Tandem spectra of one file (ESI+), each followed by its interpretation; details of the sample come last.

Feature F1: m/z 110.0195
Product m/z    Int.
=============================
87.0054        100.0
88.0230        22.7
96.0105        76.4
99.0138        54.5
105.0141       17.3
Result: Probably not a sample metabolite as such: magnesium adduct ion, MgC2H7O2Na+. This scan alone may not settle the call. (p = 0.80). Elutes at 43 s.

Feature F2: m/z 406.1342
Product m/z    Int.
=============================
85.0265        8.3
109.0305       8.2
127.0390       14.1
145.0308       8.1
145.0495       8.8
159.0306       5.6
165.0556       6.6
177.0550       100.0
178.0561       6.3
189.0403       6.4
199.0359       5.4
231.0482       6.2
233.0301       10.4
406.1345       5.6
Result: No annotation. Elutes at 85 s.

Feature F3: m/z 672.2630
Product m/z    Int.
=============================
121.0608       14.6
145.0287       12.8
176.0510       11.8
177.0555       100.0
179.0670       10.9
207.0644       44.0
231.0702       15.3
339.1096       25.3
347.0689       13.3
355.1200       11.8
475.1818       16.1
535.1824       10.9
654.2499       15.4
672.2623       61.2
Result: Precursor loses H2O to 654.2499. Ranked ion formulas (unconfirmed): C32H43NNaO13+ (score 0.45, explains 100%). Elutes at 137 s.

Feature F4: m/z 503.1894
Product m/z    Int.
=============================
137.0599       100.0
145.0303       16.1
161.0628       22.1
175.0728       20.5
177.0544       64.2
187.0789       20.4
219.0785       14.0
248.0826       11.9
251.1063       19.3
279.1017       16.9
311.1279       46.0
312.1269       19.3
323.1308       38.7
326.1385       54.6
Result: [M+H-H2O]+ of C26H32O11; probably Dehydrodiconiferyl alcohol 4-O-beta-D-glucopyranoside, COc1cc(C2Oc3c(OC)cc(C=CCO)cc3C2CO)ccc1OC1OC(CO)C(O)C(O)C1O or a near isomer. (p = 0.73). Elutes at 141 s.
Structure candidates for C26H32O11 [M+H-H2O]+, most likely first: Dehydrodiconiferyl alcohol 4-O-beta-D-glucopyranoside, COc1cc(C2Oc3c(OC)cc(C=CCO)cc3C2CO)ccc1OC1OC(CO)C(O)C(O)C1O 20%; none of these 80%
Peak assignments: 137.0599: C8H9O2+; 177.0544: C10H9O3+; 219.0785: C16H11O+; 251.1063: C17H15O2+; 279.1017: C18H15O3+; 311.1279: C19H19O4+; 323.1308: C13H23O9+

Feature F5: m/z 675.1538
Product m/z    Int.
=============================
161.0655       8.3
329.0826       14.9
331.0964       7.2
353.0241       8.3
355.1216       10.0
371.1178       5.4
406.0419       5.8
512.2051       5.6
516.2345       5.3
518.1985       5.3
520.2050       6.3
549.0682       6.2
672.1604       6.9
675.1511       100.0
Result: Tentative composition C29H32NaO17+. Elutes at 183 s.

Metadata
Organism or sample type: Citrus sinensis
Acquired on: maXis 4G
Preparation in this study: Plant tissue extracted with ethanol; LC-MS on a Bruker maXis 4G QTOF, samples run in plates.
Sample: strain: Hamlin; material: Budwood; genotype: rootstock: Swingle; hlb disease rating: 1; health: Survivor
Project: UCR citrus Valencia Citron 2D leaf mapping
